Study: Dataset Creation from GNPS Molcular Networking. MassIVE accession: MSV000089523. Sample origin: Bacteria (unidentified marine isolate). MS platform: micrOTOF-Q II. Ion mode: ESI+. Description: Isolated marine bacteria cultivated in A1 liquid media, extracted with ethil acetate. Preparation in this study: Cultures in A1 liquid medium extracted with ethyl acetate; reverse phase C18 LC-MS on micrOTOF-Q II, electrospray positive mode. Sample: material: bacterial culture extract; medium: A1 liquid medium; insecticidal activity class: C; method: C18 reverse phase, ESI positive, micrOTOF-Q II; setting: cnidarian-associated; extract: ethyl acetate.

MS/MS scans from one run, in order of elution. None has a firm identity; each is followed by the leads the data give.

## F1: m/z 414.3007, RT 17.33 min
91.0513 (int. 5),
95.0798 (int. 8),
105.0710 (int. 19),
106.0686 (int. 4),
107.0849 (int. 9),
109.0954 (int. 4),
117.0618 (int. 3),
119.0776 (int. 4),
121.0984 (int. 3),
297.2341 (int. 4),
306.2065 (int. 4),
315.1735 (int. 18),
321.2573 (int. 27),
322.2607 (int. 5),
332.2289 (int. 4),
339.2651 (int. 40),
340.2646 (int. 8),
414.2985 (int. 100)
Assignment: Losses from the precursor: C2H5NO2 to 339.2651. Tentative composition C26H40NO3+. Estimated probability 0.78.
Candidates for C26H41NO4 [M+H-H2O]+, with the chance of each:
- CC(CCC(=O)NCC(=O)O)C1CCC2C3CC=C4CC(O)CCC4(C)C3CCC12C, p=0.15
- something else, p=0.85

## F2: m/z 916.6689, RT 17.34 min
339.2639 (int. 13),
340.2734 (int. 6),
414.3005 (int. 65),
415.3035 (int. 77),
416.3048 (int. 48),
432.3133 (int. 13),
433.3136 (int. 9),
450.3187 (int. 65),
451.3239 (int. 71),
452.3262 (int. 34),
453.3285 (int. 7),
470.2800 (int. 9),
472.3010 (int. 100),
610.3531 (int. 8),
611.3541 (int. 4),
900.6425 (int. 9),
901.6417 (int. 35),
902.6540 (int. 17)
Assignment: Tentative composition C52H90N3O10+. This ion alone may not settle the call. Estimated probability 0.76.

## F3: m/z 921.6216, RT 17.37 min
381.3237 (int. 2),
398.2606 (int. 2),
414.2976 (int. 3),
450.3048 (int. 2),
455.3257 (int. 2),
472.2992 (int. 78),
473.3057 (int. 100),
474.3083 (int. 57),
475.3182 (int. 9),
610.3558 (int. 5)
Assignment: Tentative composition C52H86N2NaO10+. Estimated probability 0.89.
Candidates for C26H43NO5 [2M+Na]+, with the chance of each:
- Glycoursodeoxycholic acid, CC(CCC(=O)NCC(=O)O)C1CCC2C3C(O)CC4CC(O)CCC4(C)C3CCC12C, p=0.25
- glycodeoxycholic acid, CC(CCC(=O)NCC(=O)O)C1CCC2C3CCC4CC(O)CCC4(C)C3CC(O)C12C, p=0.06
- something else, p=0.69

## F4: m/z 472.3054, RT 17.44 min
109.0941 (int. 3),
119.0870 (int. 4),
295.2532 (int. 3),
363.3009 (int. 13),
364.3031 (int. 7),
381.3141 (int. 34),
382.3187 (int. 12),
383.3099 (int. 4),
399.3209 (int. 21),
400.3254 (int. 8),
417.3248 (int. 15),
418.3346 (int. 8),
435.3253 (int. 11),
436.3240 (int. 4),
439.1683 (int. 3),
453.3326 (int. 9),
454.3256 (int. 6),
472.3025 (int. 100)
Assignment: Tentative composition C26H43NNaO5+. This ion alone may not settle the call.

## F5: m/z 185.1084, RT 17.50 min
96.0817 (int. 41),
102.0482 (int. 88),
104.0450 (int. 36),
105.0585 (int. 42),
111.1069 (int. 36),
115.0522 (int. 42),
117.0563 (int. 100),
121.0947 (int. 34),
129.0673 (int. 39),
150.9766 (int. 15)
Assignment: [M+H]+ of C12H12N2; best candidate, uncertain: Abametapir, Cc1ccc(-c2ccc(C)cn2)nc1.

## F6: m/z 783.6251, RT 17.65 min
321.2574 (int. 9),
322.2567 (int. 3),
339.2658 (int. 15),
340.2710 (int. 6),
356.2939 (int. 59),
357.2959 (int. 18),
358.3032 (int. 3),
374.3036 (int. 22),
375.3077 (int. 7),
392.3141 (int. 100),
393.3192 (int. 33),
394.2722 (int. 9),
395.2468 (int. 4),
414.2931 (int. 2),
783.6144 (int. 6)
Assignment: Tentative composition C48H83N2O6+. Estimated probability 0.64.

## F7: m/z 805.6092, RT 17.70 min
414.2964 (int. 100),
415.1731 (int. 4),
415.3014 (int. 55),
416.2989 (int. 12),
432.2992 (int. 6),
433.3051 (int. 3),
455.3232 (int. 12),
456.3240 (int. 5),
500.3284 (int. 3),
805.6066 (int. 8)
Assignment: Ion C48H82N2NaO6+, likely [2M+Na]+ of C24H41NO3; structure open. Likely class: Steroids and steroid derivatives. This ion alone may not settle the call. Estimated probability 0.90.

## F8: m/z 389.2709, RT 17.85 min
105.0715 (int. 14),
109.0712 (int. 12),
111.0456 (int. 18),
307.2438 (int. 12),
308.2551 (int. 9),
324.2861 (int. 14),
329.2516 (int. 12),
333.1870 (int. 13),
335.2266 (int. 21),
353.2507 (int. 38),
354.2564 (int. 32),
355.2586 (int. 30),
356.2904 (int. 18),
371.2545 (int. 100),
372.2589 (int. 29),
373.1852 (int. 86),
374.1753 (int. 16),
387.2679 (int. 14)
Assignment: Losses from the precursor: 2 H2O to 353.2507. Tentative composition C24H37O4+. Much of the strong signal is not assigned to this ion.

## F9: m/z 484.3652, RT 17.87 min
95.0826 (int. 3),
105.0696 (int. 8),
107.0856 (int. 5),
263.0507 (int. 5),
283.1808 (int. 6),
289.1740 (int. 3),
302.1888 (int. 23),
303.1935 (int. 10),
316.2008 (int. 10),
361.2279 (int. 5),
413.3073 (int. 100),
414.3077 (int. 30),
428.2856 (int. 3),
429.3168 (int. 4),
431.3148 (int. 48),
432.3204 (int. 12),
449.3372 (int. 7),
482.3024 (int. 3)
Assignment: [M+NH4]+ of C27H46O6; probably CC(CCCC(CO)C(=O)O)C1CCC2C3C(O)CC4CC(O)CCC4(C)C3CC(O)C12C or a near isomer. Likely class: Steroids and steroid derivatives. Estimated probability 0.79.
Candidates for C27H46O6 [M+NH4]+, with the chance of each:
- CC(CCC(O)C(C)C(=O)O)C1CCC2C3C(O)CC4CC(O)CCC4(C)C3CC(O)C12C, p=0.29
- CC(CCCC(C)(O)C(=O)O)C1CCC2C3C(O)CC4CC(O)CCC4(C)C3CC(O)C12C, p=0.09
- CC(CC(O)CC(C)C1CCC2C3C(O)CC4CC(O)CCC4(C)C3CC(O)C12C)C(=O)O, p=0.08
- CC(CCCC(C)C1CCC2C3C(O)C(O)C4CC(O)CCC4(C)C3CC(O)C12C)C(=O)O, p=0.07
- CC(CCCC(CO)C(=O)O)C1CCC2C3C(O)CC4CC(O)CCC4(C)C3CC(O)C12C, p=0.05
- something else, p=0.42

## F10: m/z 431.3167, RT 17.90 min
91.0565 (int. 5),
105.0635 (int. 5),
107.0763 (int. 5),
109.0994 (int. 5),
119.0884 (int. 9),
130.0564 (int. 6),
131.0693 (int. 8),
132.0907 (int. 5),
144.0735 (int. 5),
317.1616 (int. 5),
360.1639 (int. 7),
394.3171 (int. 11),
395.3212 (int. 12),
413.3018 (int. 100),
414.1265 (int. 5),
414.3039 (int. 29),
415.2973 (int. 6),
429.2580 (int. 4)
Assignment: Losses from the precursor: H2O to 413.3018. Tentative composition C27H43O4+. Possibly formed in the source. Estimated probability 0.87.

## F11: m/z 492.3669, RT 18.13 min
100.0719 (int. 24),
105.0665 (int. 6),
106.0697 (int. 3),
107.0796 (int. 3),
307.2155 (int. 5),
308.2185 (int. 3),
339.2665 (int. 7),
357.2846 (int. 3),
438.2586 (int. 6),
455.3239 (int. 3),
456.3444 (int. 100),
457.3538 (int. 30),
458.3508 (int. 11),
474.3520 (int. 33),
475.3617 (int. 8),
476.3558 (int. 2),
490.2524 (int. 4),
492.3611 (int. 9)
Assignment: Losses from the precursor: H2O to 474.3520, 2 H2O to 456.3444. Ion C29H50NO5+, likely [M+H]+ of C29H49NO5; structure open. Likely class: Steroids and steroid derivatives. Estimated probability 0.85.
Candidates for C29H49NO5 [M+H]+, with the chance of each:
- CC(CCC(=O)NCCCCC(=O)O)C1CCC2C3CC(O)C4CC(O)CCC4(C)C3CCC12C (in silico), p=0.06
- Val-UDCA, CC(C)C(NC(=O)CCC(C)C1CCC2C3C(O)CC4CC(O)CCC4(C)C3CCC12C)C(=O)O, p=0.04
- something else, p=0.90

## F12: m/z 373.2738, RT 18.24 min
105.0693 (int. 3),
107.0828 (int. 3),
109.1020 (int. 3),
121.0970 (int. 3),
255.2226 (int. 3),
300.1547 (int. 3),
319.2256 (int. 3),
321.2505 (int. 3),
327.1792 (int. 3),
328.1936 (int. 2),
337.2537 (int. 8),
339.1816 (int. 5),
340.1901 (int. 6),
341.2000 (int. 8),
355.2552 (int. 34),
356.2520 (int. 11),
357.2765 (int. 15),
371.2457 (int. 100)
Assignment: Tentative composition C24H37O3+. This scan alone may not settle the call. Much of the strong signal is not assigned to this ion.

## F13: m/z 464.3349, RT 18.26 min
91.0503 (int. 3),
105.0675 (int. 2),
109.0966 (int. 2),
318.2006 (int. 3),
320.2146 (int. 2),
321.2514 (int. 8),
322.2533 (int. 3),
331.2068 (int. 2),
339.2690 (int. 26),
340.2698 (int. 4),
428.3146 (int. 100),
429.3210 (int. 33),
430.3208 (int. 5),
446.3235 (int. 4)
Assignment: Losses from the precursor: 2 H2O to 428.3146. [M+H]+ of C27H45NO5; probably CC(CCC(=O)NCCC(=O)O)C1CCC2C3CCC4CC(O)CCC4(C)C3CC(O)C12C or a near isomer. Likely class: Steroids and steroid derivatives. Estimated probability 0.74.

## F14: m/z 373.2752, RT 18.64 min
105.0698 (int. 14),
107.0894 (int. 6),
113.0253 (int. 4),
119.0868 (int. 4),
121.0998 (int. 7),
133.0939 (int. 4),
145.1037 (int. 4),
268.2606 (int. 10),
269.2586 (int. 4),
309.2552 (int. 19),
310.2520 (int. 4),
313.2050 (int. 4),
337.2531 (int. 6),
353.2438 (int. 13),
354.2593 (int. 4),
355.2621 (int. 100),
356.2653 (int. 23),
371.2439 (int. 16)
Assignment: Losses from the precursor: H2O to 355.2621, CH2O2 + H2O to 309.2552. Tentative composition C24H37O3+. Estimated probability 0.88.

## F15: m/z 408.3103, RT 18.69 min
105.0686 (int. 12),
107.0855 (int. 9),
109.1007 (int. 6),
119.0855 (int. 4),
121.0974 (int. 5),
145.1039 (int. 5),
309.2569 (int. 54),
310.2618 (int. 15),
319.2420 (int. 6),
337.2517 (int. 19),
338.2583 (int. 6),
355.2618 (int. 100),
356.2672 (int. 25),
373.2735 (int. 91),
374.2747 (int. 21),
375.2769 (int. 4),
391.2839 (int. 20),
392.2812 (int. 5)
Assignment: Losses from the precursor: NH3 to 391.2839, H2O + NH3 to 373.2735. Ion C24H42NO4+, likely [M+NH4]+ of C24H38O4; structure open. Likely class: Steroids and steroid derivatives. Estimated probability 0.95.
Candidates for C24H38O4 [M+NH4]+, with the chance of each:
- 3a,7k-chenodeoxy-cholic-acid, CC(CCC(=O)O)C1CCC2C3C(=O)CC4CC(O)CCC4(C)C3CCC12C, p=0.30
- 12alpha-hydroxy-3-oxo-5beta-cholan-24-oate, CC(CCC(=O)O)C1CCC2C3CCC4CC(=O)CCC4(C)C3CC(O)C12C, p=0.17
- CC(CCC(=O)O)C1CCC2C3CC(=O)C4CC(O)CCC4(C)C3CCC12C, p=0.05
- something else, p=0.48
